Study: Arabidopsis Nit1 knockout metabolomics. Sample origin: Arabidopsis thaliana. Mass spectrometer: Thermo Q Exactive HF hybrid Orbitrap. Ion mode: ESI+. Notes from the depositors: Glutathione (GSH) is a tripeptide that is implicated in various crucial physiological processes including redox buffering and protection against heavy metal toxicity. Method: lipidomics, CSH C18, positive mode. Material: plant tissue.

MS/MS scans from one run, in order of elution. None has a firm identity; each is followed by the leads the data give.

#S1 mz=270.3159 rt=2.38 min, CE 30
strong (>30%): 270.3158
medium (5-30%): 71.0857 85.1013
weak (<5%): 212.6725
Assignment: Composition C18H40N+; not identified further. Likely class: Organonitrogen compounds.
Peaks:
  71.0857 = C5H11+
  85.1013 = C6H13+
  270.3158 = precursor

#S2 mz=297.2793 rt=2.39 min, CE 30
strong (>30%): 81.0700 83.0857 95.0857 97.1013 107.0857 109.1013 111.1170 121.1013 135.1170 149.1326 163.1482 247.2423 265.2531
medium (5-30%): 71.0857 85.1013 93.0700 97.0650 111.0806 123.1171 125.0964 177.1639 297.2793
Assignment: Likely formula C19H36O2 ([M+H]+, ion C19H37O2+). Likely class: Fatty Acyls.
Peaks:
  71.0857 = C5H11+
  81.0700 = C6H9+
  83.0857 = C6H11+
  85.1013 = C6H13+
  93.0700 = C7H9+
  95.0857 = C7H11+
  97.0650 = C6H9O+
  97.1013 = C7H13+
  107.0857 = C8H11+
  109.1013 = C8H13+
  111.0806 = C7H11O+
  111.1170 = C8H15+
  125.0964 = C8H13O+
  149.1326 = C11H17+
  163.1482 = C12H19+
  247.2423 = C18H31+
  265.2531 = C18H33O+
  297.2793 = precursor

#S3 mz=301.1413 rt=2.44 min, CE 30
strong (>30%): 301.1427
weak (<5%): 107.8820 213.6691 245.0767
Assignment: Composition C16H22NaO4+; not identified further. This ion alone may not settle the call.

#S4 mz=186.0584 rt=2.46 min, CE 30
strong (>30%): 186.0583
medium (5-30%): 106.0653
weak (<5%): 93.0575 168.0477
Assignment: Tentative composition C8H12NO2S+. The call may need more than this one scan.
Peaks:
  93.0575 = C6H7N+•
  106.0653 = C7H8N+
  168.0477 = C8H10NOS+
  186.0583 = precursor

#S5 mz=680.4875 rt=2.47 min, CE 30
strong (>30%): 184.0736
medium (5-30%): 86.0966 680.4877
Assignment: Tentative composition C35H71NO9P+. Likely class: Glycerophospholipids.
Peaks:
  86.0966 = C5H12N+
  184.0736 = C5H15NO4P+
  680.4877 = precursor

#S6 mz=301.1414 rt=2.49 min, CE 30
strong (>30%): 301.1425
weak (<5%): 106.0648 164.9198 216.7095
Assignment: Composition C16H22NaO4+; not identified further. This ion alone may not settle the call.

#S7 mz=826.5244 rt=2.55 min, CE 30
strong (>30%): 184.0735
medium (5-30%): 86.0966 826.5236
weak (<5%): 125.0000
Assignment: Tentative composition C44H77NO11P+. Likely class: Glycerophospholipids. This ion alone may not settle the call.
Peaks:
  86.0966 = C5H12N+
  125.0000 = C2H6O4P+
  184.0735 = C5H15NO4P+
  826.5236 = precursor

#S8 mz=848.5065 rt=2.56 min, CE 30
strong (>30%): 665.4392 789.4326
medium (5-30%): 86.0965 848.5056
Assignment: Likely formula C44H76NO11P ([M+Na]+, ion C44H76NNaO11P+). Likely class: Glycerophospholipids.
Peaks:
  86.0965 = C5H12N+
  789.4326 = C41H67NaO11P+
  848.5056 = precursor
Candidates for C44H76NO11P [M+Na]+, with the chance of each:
  11% CCCCCC=CCC=CCC=CCCCCC(=O)OC(COC(=O)CC=CCC1C(O)CC(O)C1C=CC(O)CCCCC)COP(=O)([O-])OCC[N+](C)(C)C
  8% CCC=CCC=CCC=CCCCCCCCC(=O)OCC(COP(=O)([O-])OCC[N+](C)(C)C)OC(=O)CC=CCC1C(O)CC(O)C1C=CC(O)CCCCC
  81% none of these

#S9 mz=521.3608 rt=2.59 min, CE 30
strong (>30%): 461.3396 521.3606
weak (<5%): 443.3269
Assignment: Tentative composition C32H50NaO4+.
Peaks:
  461.3396 = C30H46NaO2+
  521.3606 = precursor

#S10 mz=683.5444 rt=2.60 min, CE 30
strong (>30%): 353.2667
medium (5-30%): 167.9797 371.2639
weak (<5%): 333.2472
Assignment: Tentative composition C38H76NaO8+.
Peaks:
  353.2667 = C19H38NaO4+

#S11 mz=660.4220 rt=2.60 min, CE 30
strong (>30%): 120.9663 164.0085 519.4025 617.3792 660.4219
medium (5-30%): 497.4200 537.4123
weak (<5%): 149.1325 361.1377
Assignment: A weak lead: PE 27:0;O, C32H64NO9P, [M+Na]+.
Peaks:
  149.1325 = C11H17+
  164.0085 = C2H8NNaO4P+
  497.4200 = C30H57O5+
  519.4025 = C30H56NaO5+
  537.4123 = C30H58NaO6+
  617.3792 = C30H59NaO9P+
  660.4219 = precursor

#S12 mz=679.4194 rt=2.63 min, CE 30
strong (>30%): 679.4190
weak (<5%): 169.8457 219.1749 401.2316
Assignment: Tentative composition C39H60NaO8+. This scan alone may not settle the call.
Peaks:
  219.1749 = C15H23O+
  401.2316 = C24H33O5+
  679.4190 = precursor
Candidates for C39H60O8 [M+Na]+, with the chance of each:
  30% CC(C)(C)c1cc(CCC(=O)OCC(CO)(CO)COC(=O)CCc2cc(C(C)(C)C)c(O)c(C(C)(C)C)c2)cc(C(C)(C)C)c1O
  70% none of these

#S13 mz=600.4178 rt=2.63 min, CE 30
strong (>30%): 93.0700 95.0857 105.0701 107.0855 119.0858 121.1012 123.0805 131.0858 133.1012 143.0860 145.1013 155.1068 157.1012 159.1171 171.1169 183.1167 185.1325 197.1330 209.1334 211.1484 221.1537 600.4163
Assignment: Low-mass fragments fit 171.1169 C13H15+, 159.1171 C12H15+, 157.1012 C12H13+, 155.1068 C9H15O2+, 145.1013 C11H13+, 143.0860 C11H11+, 133.1012 C10H13+, 131.0858 C10H11+, 123.0805 C8H11O+, 119.0858 C9H11+, 107.0855 C8H11+, 105.0701 C8H9+, 95.0857 C7H11+, 93.0700 C7H9+.

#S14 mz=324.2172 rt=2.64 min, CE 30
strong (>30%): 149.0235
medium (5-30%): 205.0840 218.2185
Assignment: Tentative composition C18H30NO4+. Likely class: Benzene and substituted derivatives.
Peaks:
  149.0235 = C8H5O3+
Candidates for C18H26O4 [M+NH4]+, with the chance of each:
  10% Dipentyl phthalate, CCCCCOC(=O)c1ccccc1C(=O)OCCCCC
  90% none of these

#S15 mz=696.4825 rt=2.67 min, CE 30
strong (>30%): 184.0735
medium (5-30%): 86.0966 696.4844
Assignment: A weak lead: PC 27:0;O2, C35H70NO10P, [M+H]+.
Peaks:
  86.0966 = C5H12N+
  184.0735 = C5H15NO4P+
  696.4844 = precursor

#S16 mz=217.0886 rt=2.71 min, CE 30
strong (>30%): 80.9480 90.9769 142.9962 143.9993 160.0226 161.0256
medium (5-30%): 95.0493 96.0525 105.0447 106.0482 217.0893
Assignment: Mass differences fit C4H8 to 161.0256. Low-mass fragments fit 95.0493 C6H7O+.

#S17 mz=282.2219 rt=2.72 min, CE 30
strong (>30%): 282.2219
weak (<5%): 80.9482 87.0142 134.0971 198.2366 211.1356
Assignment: Tentative composition C20H28N+.
Peaks:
  134.0971 = C9H12N+
  211.1356 = C15H17N+•
  282.2219 = precursor

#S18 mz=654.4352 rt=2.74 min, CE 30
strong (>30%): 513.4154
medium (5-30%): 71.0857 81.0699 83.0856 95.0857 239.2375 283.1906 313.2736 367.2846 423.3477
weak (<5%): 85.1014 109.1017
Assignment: Tentative composition C32H65NO10P+.
Peaks:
  71.0857 = C5H11+
  81.0699 = C6H9+
  83.0856 = C6H11+
  85.1014 = C6H13+
  95.0857 = C7H11+
  109.1017 = C8H13+
  239.2375 = C16H31O+
  283.1906 = C16H27O4+
  313.2736 = C19H37O3+
  367.2846 = C22H39O4+
  423.3477 = C26H47O4+
  513.4154 = C30H57O6+

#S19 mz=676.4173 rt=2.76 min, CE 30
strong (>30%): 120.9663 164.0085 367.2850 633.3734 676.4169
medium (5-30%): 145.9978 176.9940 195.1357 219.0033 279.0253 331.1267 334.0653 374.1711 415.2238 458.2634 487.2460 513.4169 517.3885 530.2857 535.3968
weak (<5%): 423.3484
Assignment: Tentative composition C32H64NNaO10P+. Likely class: Glycerophospholipids.
Peaks:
  145.9978 = C2H6NNaO3P+
  164.0085 = C2H8NNaO4P+
  195.1357 = C10H20NaO2+
  219.0033 = C5H9NaO6P+
  279.0253 = C7H13NaO8P+
  367.2850 = C22H39O4+
  374.1711 = C15H30NNaO6P+
  415.2238 = C19H37NaO6P+
  423.3484 = C26H47O4+
  513.4169 = C30H57O6+
  530.2857 = C24H46NNaO8P+
  535.3968 = C30H56NaO6+
  633.3734 = C30H59NaO10P+
  676.4169 = precursor

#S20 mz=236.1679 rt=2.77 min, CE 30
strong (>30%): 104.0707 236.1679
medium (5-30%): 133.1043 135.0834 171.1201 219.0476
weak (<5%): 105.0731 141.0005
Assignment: Candidate ion formulas, none certain: C11H26NO2S+, score 0.70. Under C11H26NO2S+: main product ions: 171.1201 C10H19S+, 135.0834 C6H15OS+, 133.1043 C7H17S+, 104.0707 C4H10NO2+.

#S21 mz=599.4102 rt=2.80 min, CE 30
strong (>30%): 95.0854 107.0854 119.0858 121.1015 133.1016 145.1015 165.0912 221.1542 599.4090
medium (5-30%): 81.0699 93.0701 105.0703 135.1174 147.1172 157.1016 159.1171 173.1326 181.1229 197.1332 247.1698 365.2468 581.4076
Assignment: Low-mass fragments fit 173.1326 C13H17+, 165.0912 C10H13O2+, 159.1171 C12H15+, 157.1016 C12H13+, 147.1172 C11H15+, 145.1015 C11H13+, 133.1016 C10H13+, 119.0858 C9H11+, 107.0854 C8H11+, 105.0703 C8H9+, 95.0854 C7H11+, 93.0701 C7H9+, 81.0699 C6H9+.

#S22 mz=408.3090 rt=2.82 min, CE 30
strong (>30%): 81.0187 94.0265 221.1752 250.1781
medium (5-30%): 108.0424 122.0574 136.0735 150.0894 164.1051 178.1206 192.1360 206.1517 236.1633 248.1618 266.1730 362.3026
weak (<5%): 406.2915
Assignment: Candidate ion formulas, none certain: C22H43NNaO4+, score 0.08.
